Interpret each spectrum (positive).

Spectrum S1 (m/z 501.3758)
501.3759(100) C26H54NaO7+ (precursor);256.2358(4);255.2330(17) C16H31O2+;227.1993(18) C14H27O2+;200.1716(4);199.1702(19) C12H23O2+;172.1396(6);171.1375(17) C10H19O2+
Annotation?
C26H54NaO7+; most likely C26H54O7 as [M+Na]+. No structure assigned. Another ion of the same compound would help confirm this. Confidence 0.85. tR 9.5 min.

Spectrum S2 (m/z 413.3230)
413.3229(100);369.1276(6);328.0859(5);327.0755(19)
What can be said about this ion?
Composition C22H46NaO5+; not identified further. Another ion of the same compound would help confirm this. tR 9.6 min.

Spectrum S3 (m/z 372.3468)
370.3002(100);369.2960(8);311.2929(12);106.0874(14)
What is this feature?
Composition C22H46NO3+; not identified further. A better scan would help confirm this. Some main peaks are unassigned, so the spectrum may be mixed. tR 9.7 min.

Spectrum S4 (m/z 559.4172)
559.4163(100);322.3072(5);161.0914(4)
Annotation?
Best ion formula, uncertain: C29H60NaO8+. A better scan would help confirm this. tR 9.8 min.

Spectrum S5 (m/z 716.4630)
716.4604(57) C34H70NO12S+ (precursor);525.2811(6);377.2163(6);312.2977(18);311.2934(100) C20H39O2+;265.1650(5);243.1245(5) C12H19O5+;221.1375(8);188.1006(7);177.1116(29);166.0917(8);144.0760(15);133.0867(18);102.0683(6)
Which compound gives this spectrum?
Likely CCCCCCCCC=CCCCCCCCCOCCOCCOCCOCCOCCOCCOCCOC(=O)CS(=O)(=O)O or a close isomer (C34H66O12S, [M+NH4]+). A better scan would help confirm this. Confidence 0.73. tR 9.8 min.
Ranked candidates for C34H66O12S [M+NH4]+: CCCCCCCCC=CCCCCCCCCOCCOCCOCCOCCOCCOCCOCCOC(=O)CS(=O)(=O)O (0.73); none of these (0.27)

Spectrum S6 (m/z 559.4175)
559.4183(100) C29H60NaO8+ (precursor);557.3975(6);295.1629(4);162.1008(5);161.0956(22) C11H13O+
Which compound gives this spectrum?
Best ion formula, uncertain: C29H60NaO8+. Class: Organooxygen compounds. A better scan would help confirm this. Confidence 0.72. tR 9.8 min.
Ranked candidates for C29H60O8 [M+Na]+: CCCCCCCCCCCCCOCCOCCOCCOCCOCCOCCOCCOCC (0.23); CCCCCCCCCCCCCCCOCCOCCOCCOCCOCCOCCOCCO (0.09); none of these (0.68)

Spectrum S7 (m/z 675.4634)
675.4647(100) C34H68NaO11+ (precursor);672.4344(5);312.2951(5);311.2932(16) C20H39O2+;283.2569(3)
Which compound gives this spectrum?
[M+Na]+ of C34H68O11; a weak lead is CCCCCCCCCCCCCCCC(=O)OCCOCCOCCOCCOCCOCCOCCOCCOCCO or something close to it. Class: Fatty Acyls. Another ion of the same compound would help confirm this. Confidence 0.59. tR 10.0 min.

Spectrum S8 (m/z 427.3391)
427.3379(100) C23H48NaO5+ (precursor);340.3235(5);339.3279(10) C22H43O2+ (loss of CH5NaO3)
Annotation?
[M+Na]+ of C23H48O5; a weak lead is 2-[2-[2-(2-pentadecoxyethoxy)ethoxy]ethoxy]ethanol, CCCCCCCCCCCCCCCOCCOCCOCCOCCO or something close to it. Class: Organooxygen compounds. Another ion of the same compound would help confirm this. Confidence 0.64. tR 10.0 min.

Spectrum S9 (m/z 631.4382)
631.4378(100) C32H64NaO10+ (precursor);629.4028(3);628.9087(8);628.4090(4);312.2970(3);311.2927(14) C20H39O2+;144.0784(5)
What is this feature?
Likely CCCCCCCCCCCCCCCC(=O)OCCOCCOCCOCCOCCOCCOCCOCCO or a close isomer (C32H64O10, [M+Na]+). Another ion of the same compound would help confirm this. Confidence 0.70. tR 10.0 min.

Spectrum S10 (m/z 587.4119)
587.4114(100) C30H60NaO9+ (precursor);585.8871(5);585.3837(13);584.8779(12);584.3762(8);312.2998(6);311.2927(32) C20H39O2+;283.2634(5) C18H35O2+;177.1121(6);144.0784(8)
Annotation?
[M+Na]+ of C30H60O9; a weak lead is CCCCCCCCCCCCCCCC(=O)OCCOCCOCCOCCOCCOCCOCCO or something close to it. Another ion of the same compound would help confirm this. Confidence 0.70. tR 10.1 min.

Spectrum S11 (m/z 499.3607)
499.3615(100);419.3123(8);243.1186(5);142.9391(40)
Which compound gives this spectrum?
Best ion formula, uncertain: C26H52NaO7+. A better scan would help confirm this. tR 10.1 min.

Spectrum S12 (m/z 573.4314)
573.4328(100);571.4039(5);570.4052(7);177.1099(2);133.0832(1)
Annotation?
Best ion formula, uncertain: C30H62NaO8+. Another ion of the same compound would help confirm this. tR 10.2 min.

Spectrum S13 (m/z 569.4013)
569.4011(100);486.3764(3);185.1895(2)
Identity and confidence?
Best ion formula, uncertain: C30H58NaO8+. Another ion of the same compound would help confirm this. tR 10.2 min.

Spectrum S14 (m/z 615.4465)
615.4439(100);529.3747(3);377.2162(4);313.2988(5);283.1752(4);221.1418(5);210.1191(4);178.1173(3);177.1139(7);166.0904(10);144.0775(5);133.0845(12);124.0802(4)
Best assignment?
Best ion formula, uncertain: C32H64NaO9+. Another ion of the same compound would help confirm this. tR 10.8 min.

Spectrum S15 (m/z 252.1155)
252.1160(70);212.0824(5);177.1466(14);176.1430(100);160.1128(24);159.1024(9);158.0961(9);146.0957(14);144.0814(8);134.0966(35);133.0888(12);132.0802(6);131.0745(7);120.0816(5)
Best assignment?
Candidate ion formulas, none certain: C12H18N3OS+ (score 0.31, explains 91%); C14H19ClNO+ (score 0.11, explains 85%). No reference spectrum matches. tR 14.2 min.

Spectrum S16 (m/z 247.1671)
189.1143(5) C10H13N4+ (loss of C2H6N2);165.1134(17) C8H13N4+ (loss of C4H6N2);149.0858(4);148.0871(33) C8H10N3+ (loss of C4H9N3);125.0901(10);124.0875(100) C6H10N3+ (loss of C6H9N3);107.0610(9) C6H7N2+ (loss of C6H12N4)
Identity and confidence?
Best ion formula, uncertain: C12H19N6+. Confidence 0.74. tR 14.2 min.

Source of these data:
Source given for the study: Homo sapiens
Acquired on: maXis
Health: no asthma
Material: child mattress dust
Dataset: Mattress Dust
